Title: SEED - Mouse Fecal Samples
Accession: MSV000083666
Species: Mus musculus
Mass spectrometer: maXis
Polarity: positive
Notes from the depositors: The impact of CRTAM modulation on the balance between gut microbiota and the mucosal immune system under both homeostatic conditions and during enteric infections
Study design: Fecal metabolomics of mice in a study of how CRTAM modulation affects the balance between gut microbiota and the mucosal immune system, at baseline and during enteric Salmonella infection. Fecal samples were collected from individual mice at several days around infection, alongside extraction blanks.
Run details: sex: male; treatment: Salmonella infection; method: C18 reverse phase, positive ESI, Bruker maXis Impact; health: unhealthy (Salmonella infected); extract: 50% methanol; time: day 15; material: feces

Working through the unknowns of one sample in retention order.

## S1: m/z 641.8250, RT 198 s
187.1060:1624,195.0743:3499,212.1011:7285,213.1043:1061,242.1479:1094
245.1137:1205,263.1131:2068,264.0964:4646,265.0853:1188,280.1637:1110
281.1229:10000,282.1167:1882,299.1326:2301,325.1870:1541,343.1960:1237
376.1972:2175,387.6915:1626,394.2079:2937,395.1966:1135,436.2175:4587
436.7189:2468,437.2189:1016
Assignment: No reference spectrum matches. Formula: undetermined.

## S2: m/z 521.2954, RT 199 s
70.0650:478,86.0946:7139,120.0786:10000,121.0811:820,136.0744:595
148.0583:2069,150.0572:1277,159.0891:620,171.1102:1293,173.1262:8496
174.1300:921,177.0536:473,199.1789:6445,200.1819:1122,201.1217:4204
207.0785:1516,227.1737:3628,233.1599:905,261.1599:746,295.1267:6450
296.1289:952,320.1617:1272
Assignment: Tentative composition C26H41N4O7+.
Peaks:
  70.0650: C4H8N+
  86.0946: C5H12N+
  136.0744: C8H10NO+
  148.0583: C5H10NO4+
  159.0891: C10H11N2+
  171.1102: C8H15N2O2+
  173.1262: C8H17N2O2+
  177.0536: C10H9O3+
  199.1789: C11H23N2O+
  201.1217: C9H17N2O3+
  207.0785: C15H11O+
  227.1737: C12H23N2O2+
  295.1267: C14H19N2O5+

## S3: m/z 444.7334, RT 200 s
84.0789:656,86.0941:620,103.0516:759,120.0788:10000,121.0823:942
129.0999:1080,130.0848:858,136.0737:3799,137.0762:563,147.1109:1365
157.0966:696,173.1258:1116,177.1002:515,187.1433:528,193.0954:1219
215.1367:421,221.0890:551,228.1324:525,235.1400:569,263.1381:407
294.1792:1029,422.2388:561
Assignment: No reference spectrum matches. Formula: undetermined. Fragments with one fitting formula: 86.0941 C5H12N+, 84.0789 C5H10N+.

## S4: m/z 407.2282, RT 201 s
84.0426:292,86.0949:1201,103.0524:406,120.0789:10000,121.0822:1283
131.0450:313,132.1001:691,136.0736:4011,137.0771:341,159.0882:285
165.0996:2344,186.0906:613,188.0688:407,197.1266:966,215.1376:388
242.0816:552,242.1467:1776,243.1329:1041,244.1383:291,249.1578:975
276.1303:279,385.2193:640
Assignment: Ion C20H31N4O5+, likely [M+H]+ of C20H30N4O5; structure open.
Candidates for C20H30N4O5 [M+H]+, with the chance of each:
  Phe-Gln-Leu, CC(C)CC(NC(=O)C(CCC(N)=O)NC(=O)C(N)Cc1ccccc1)C(=O)O 5%
  Phe-Gln-Ile, CCC(C)C(NC(=O)C(CCC(N)=O)NC(=O)C(N)Cc1ccccc1)C(=O)O 5%
  not listed 90%
Peaks:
  86.0949: C5H12N+
  103.0524: C8H7+
  132.1001: C6H14NO2+
  136.0736: C8H10NO+
  165.0996: C9H13N2O+
  186.0906: C12H12NO+
  188.0688: C11H10NO2+
  197.1266: C10H17N2O2+
  242.1467: C11H20N3O3+
  243.1329: C11H19N2O4+
  249.1578: C14H21N2O2+

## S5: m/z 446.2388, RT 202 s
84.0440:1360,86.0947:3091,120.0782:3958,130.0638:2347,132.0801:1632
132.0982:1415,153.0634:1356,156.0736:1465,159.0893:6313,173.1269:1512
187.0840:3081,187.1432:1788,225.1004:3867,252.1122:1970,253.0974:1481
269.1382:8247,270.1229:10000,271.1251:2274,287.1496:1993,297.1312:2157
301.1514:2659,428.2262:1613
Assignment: Tentatively CCC(C)C(NC(=O)C(N)CCC(N)=O)C(=O)NC(Cc1c[nH]c2ccccc12)C(=O)O or a related isomer (C22H31N5O5, [M+H]+).
Peaks:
  84.0440: C4H6NO+
  86.0947: C5H12N+
  130.0638: C9H8N+
  132.0801: C9H10N+
  153.0634: C7H9N2O2+
  159.0893: C10H11N2+
  173.1269: C8H17N2O2+
  187.0840: C11H11N2O+
  187.1432: C9H19N2O2+
  225.1004: C14H13N2O+
  297.1312: C16H17N4O2+
  301.1514: C17H21N2O3+
  428.2262: C22H30N5O4+ (loss of H2O)

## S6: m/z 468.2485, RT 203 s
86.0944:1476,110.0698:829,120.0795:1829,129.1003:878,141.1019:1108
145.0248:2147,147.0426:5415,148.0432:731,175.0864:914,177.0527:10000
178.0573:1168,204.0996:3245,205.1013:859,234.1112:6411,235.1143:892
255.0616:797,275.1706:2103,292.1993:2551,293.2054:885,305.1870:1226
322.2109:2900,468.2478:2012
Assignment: Tentatively COc1cc(C=CC(=O)NCCCCN(CCCN)C(=O)C=Cc2ccc(O)cc2)ccc1O or a related isomer (C26H33N3O5, [M+H]+). Class: Cinnamic acids and derivatives.
Candidates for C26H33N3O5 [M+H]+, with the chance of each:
  COc1cc(C=CC(=O)NCCCCN(CCCN)C(=O)C=Cc2ccc(O)cc2)ccc1O 11%
  COc1cc(C=CC(=O)NCCCCNCCCNC(=O)C=Cc2ccc(O)cc2)ccc1O 11%
  COc1cc(C=CC(=O)N(CCCCN)CCCNC(=O)C=Cc2ccc(O)cc2)ccc1O 10%
  COc1cc(C=CC(=O)NCCCNCCCCNC(=O)C=Cc2ccc(O)cc2)ccc1O 5%
  not listed 63%
Peaks:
  86.0944: C5H12N+
  110.0698: C5H8N3+
  129.1003: C6H13N2O+
  141.1019: C7H13N2O+
  147.0426: C9H7O2+
  175.0864: C10H11N2O+
  177.0527: C10H9O3+
  204.0996: C12H14NO2+
  234.1112: C13H16NO3+
  255.0616: C15H11O4+
  292.1993: C16H26N3O2+
  305.1870: C22H25O+
  468.2478: C26H34N3O5+ (precursor)

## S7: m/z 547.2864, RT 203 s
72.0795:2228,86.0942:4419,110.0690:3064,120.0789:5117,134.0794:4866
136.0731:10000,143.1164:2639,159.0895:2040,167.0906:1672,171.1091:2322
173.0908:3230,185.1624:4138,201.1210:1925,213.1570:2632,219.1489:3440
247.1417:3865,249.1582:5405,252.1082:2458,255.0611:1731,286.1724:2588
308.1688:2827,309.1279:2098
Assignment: Tentative composition C26H39N6O7+. This spectrum alone may not be enough to confirm it.
Peaks:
  72.0795: C4H10N+
  86.0942: C5H12N+
  110.0690: C5H8N3+
  134.0794: C5H12NO3+
  143.1164: C7H15N2O+
  159.0895: C10H11N2+
  173.0908: C7H13N2O3+
  185.1624: C10H21N2O+
  201.1210: C9H17N2O3+
  213.1570: C11H21N2O2+
  219.1489: C13H19N2O+
  247.1417: C14H19N2O2+
  249.1582: C14H21N2O2+
  286.1724: C13H24N3O4+

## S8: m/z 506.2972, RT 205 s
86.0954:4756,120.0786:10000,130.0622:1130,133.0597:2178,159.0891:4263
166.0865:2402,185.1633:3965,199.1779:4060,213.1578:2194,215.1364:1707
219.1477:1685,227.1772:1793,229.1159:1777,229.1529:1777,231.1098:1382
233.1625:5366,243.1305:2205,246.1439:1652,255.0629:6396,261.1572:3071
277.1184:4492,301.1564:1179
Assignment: Ion C25H40N5O6+, likely [M+H]+ of C25H39N5O6; structure open. This scan alone may not settle the call.
Candidates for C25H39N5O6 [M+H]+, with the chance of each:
  CCC(C)C(N)C(=O)NC(C(=O)NC(CCC(N)=O)C(=O)NC(Cc1ccccc1)C(=O)O)C(C)C (in silico) 16%
  not listed 84%
Peaks:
  86.0954: C5H12N+
  133.0597: C4H9N2O3+
  159.0891: C10H11N2+
  185.1633: C10H21N2O+
  199.1779: C11H23N2O+
  213.1578: C11H21N2O2+
  215.1364: C10H19N2O3+
  219.1477: C13H19N2O+
  227.1772: C17H23+
  229.1159: C10H17N2O4+
  229.1529: C11H21N2O3+
  231.1098: C13H15N2O2+
  233.1625: C14H21N2O+
  243.1305: C11H19N2O4+
  261.1572: C15H21N2O2+
  301.1564: C22H21O+

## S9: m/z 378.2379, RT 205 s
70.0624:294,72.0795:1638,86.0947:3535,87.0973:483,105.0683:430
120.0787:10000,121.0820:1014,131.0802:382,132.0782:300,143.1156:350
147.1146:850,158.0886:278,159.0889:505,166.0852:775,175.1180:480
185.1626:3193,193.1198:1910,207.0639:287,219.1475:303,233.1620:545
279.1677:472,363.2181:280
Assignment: Tentatively Val-Ile-Phe, CCC(C)C(NC(=O)C(N)C(C)C)C(=O)NC(Cc1ccccc1)C(=O)O or a related isomer (C20H31N3O4, [M+H]+). Class: Polypeptides.
Candidates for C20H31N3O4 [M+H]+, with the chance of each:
  Val-Leu-Phe, CC(C)CC(NC(=O)C(N)C(C)C)C(=O)NC(Cc1ccccc1)C(=O)O 19%
  Val-Ile-Phe, CCC(C)C(NC(=O)C(N)C(C)C)C(=O)NC(Cc1ccccc1)C(=O)O 8%
  not listed 73%
Peaks:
  72.0795: C4H10N+
  86.0947: C5H12N+
  105.0683: C8H9+
  147.1146: C11H15+
  159.0889: C10H11N2+
  166.0852: C9H12NO2+
  185.1626: C10H21N2O+
  193.1198: C12H17O2+
  233.1620: C14H21N2O+
  279.1677: C15H23N2O3+ (loss of C5H9NO)

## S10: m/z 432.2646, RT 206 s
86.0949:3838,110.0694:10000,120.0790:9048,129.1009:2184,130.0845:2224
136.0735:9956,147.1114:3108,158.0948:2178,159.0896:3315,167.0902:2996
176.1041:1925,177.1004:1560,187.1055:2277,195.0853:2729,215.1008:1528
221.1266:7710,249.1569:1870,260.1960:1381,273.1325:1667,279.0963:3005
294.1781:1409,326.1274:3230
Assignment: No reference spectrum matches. Formula: undetermined. Fragments with one fitting formula: 86.0949 C5H12N+. Often a marker: 86.0949 (leucine or isoleucine immonium); isomers are possible.

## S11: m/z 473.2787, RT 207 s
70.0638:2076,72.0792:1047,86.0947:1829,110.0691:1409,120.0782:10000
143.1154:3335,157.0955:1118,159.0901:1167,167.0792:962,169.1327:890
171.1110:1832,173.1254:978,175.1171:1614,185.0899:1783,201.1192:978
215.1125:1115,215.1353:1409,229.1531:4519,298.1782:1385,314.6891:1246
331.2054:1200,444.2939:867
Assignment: Ion C22H41N4O5S+, likely [M+H]+ of C22H40N4O5S; structure open. This scan alone may not settle the call.
Peaks:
  70.0638: C4H8N+
  72.0792: C4H10N+
  86.0947: C5H12N+
  110.0691: C5H8N3+
  143.1154: C7H15N2O+
  157.0955: C7H13N2O2+
  159.0901: C10H11N2+
  167.0792: C8H11N2O2+
  169.1327: C9H17N2O+
  171.1110: C8H15N2O2+
  173.1254: C8H17N2O2+
  175.1171: C6H15N4O2+
  185.0899: C8H13N2O3+
  215.1125: C8H15N4O3+
  215.1353: C10H19N2O3+
  229.1531: C11H21N2O3+

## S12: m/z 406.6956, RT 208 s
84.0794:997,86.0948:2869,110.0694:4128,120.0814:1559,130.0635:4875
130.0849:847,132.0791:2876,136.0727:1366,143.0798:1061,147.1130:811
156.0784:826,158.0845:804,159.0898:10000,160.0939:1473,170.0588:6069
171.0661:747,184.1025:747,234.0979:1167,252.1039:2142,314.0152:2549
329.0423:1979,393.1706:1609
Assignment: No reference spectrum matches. Formula: undetermined. Fragments with one fitting formula: 86.0948 C5H12N+, 84.0794 C5H10N+. Often a marker: 86.0948 (leucine or isoleucine immonium); isomers are possible.

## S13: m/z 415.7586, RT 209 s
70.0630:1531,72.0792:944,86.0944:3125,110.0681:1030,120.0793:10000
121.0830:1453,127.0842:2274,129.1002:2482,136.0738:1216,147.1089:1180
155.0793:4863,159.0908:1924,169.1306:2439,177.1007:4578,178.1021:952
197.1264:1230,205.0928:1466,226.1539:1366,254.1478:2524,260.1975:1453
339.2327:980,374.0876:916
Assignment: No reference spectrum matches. Formula: undetermined. Fragments with one fitting formula: 86.0944 C5H12N+, 72.0792 C4H10N+, 70.0630 C4H8N+. Often a marker: 86.0944 (leucine or isoleucine immonium), 70.0630 (proline immonium); isomers are possible.

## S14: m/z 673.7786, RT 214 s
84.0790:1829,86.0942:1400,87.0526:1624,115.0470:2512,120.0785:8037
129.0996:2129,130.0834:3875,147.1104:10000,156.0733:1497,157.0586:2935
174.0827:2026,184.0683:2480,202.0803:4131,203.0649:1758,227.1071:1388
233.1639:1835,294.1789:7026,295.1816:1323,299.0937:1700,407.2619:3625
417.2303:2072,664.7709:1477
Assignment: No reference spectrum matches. Formula: undetermined. Fragments with one fitting formula: 147.1104 C6H15N2O2+, 86.0942 C5H12N+, 84.0790 C5H10N+. Often a marker: 84.0790 (lysine or pipecolate immonium); isomers are possible.

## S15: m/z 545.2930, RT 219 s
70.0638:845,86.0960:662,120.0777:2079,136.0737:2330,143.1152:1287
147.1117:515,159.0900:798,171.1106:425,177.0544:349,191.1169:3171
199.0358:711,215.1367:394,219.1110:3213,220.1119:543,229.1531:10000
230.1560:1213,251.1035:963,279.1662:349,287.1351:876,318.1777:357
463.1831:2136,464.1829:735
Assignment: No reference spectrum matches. Formula: undetermined. Fragments with one fitting formula: 86.0960 C5H12N+, 70.0638 C4H8N+.

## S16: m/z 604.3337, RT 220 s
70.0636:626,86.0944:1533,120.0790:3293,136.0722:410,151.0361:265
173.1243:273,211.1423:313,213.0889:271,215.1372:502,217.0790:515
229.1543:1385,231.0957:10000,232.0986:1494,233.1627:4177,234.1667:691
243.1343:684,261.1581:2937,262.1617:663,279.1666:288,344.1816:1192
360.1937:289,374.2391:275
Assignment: Tentative composition C30H46N5O8+.
Peaks:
  70.0636: C4H8N+
  86.0944: C5H12N+
  215.1372: C10H19N2O3+
  217.0790: C8H13N2O5+
  231.0957: C9H15N2O5+
  233.1627: C14H21N2O+
  261.1581: C15H21N2O2+

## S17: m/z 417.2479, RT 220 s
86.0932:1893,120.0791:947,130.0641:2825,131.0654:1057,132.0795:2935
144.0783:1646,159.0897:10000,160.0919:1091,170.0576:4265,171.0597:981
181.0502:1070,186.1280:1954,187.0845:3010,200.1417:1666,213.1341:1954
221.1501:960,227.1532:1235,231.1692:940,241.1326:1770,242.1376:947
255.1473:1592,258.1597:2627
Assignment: Tentatively CC(C)CC(NC(=O)C(NC(=O)C(N)Cc1c[nH]c2ccccc12)C(C)C)C(=O)O or a related isomer (C22H32N4O4, [M+H]+).
Candidates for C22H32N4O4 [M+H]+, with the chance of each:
  CC(C)CC(NC(=O)C(NC(=O)C(N)Cc1c[nH]c2ccccc12)C(C)C)C(=O)O 24%
  CCC(C)C(NC(=O)C(NC(=O)C(N)Cc1c[nH]c2ccccc12)C(C)C)C(=O)O 7%
  not listed 69%
Peaks:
  130.0641: C9H8N+
  132.0795: C9H10N+
  144.0783: C10H10N+
  159.0897: C10H11N2+
  170.0576: C11H8NO+
  187.0845: C11H11N2O+
  200.1417: C14H18N+
  227.1532: C15H19N2+
  231.1692: C11H23N2O3+
  241.1326: C15H17N2O+
  242.1376: C12H20NO4+
  255.1473: C16H19N2O+
  258.1597: C15H20N3O+

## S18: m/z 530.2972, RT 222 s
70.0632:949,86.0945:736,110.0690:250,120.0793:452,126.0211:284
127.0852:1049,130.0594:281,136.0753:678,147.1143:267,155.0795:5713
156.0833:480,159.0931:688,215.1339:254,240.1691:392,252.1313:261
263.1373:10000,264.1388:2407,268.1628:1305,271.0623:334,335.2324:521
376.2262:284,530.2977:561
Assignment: Ion C27H40N5O6+, likely [M+H]+ of C27H39N5O6; structure open. This scan alone may not settle the call.
Candidates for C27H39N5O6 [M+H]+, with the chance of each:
  CCC(C)C(NC(=O)C1CCCN1C(=O)C(Cc1ccccc1)NC(=O)C1CCCN1C(=O)CN)C(=O)O 44%
  CC(C)CC(NC(=O)C1CCCN1C(=O)C(Cc1ccccc1)NC(=O)C1CCCN1C(=O)CN)C(=O)O 19%
  not listed 37%
Peaks:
  70.0632: C4H8N+
  86.0945: C5H12N+
  127.0852: C6H11N2O+
  136.0753: C8H10NO+
  155.0795: C7H11N2O2+
  263.1373: C14H19N2O3+
  268.1628: C13H22N3O3+
  530.2977: C27H40N5O6+ (precursor)

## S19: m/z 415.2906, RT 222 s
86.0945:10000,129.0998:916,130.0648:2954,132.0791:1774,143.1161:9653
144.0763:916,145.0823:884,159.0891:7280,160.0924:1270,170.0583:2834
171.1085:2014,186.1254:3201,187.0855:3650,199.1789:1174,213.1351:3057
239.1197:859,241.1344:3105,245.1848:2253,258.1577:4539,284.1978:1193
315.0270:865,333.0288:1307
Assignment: Ion C20H39N4O5+, likely [M+H]+ of C20H38N4O5; structure open.
Peaks:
  86.0945: C5H12N+
  129.0998: C6H13N2O+
  130.0648: C9H8N+
  132.0791: C9H10N+
  143.1161: C7H15N2O+
  144.0763: C5H10N3O2+
  159.0891: C10H11N2+
  170.0583: C11H8NO+
  186.1254: C13H16N+
  187.0855: C11H11N2O+
  199.1789: C11H23N2O+
  213.1351: C14H17N2+
  245.1848: C12H25N2O3+
  284.1978: C19H26NO+

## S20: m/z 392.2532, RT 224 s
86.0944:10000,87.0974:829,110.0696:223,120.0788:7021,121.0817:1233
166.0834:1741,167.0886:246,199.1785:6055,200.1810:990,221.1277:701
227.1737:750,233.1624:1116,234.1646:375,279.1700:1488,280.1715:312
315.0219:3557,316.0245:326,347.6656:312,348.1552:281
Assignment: Tentatively Leu-Ile-Phe, CCC(C)C(NC(=O)C(N)CC(C)C)C(=O)NC(Cc1ccccc1)C(=O)O or a related isomer (C21H33N3O4, [M+H]+). Class: Polypeptides.
Candidates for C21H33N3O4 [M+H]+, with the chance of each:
  Leu-Leu-Phe, CC(C)CC(N)C(=O)NC(CC(C)C)C(=O)NC(Cc1ccccc1)C(=O)O 14%
  Ile-Leu-Phe, CCC(C)C(N)C(=O)NC(CC(C)C)C(=O)NC(Cc1ccccc1)C(=O)O 5%
  Ile-Ile-Phe, CCC(C)C(N)C(=O)NC(C(=O)NC(Cc1ccccc1)C(=O)O)C(C)CC 4%
  Leu-Ile-Phe, CCC(C)C(NC(=O)C(N)CC(C)C)C(=O)NC(Cc1ccccc1)C(=O)O 3%
  not listed 74%
Peaks:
  86.0944: C5H12N+
  166.0834: C9H12NO2+
  199.1785: C11H23N2O+
  221.1277: C12H17N2O2+
  227.1737: C12H23N2O2+
  233.1624: C14H21N2O+

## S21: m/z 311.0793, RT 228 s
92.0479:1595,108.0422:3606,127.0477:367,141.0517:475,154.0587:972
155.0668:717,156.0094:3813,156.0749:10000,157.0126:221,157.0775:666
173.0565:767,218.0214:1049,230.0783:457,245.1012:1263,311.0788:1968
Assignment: [M+H]+ of C12H14N4O4S, probably Sulfadimethoxine, COc1cc(NS(=O)(=O)c2ccc(N)cc2)nc(OC)n1.
Candidates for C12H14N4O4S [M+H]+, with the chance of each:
  Sulfadimethoxine, COc1cc(NS(=O)(=O)c2ccc(N)cc2)nc(OC)n1 79%
  sulphamoprine, COc1cc(OC)nc(NS(=O)(=O)c2ccc(N)cc2)n1 9%
  Sulfadoxine, COc1ncnc(NS(=O)(=O)c2ccc(N)cc2)c1OC 5%
  not listed 7%
Peaks:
  92.0479: C6H6N+
  154.0587: C6H8N3O2+
  156.0094: C6H6NO2S+
  156.0749: C6H10N3O2+
  218.0214: C6H8N3O4S+ (loss of C6H7N)
  245.1012: C12H13N4O2+ (loss of H2O2S)
  311.0788: C12H15N4O4S+ (precursor)

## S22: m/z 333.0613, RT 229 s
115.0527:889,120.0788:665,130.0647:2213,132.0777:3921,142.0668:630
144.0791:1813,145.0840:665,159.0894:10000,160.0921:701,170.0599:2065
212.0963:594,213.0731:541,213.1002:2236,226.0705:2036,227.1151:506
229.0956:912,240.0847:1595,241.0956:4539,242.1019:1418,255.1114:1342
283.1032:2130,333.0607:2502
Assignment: [M+Na]+ of C12H14N4O4S, probably Sulfadimethoxine, COc1cc(NS(=O)(=O)c2ccc(N)cc2)nc(OC)n1. This ion alone may not settle the call.
Peaks:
  115.0527: C9H7+
  130.0647: C9H8N+
  132.0777: C7H11NNa+
  142.0668: C7H12NS+
  144.0791: C10H10N+
  333.0607: C12H14N4NaO4S+ (precursor)
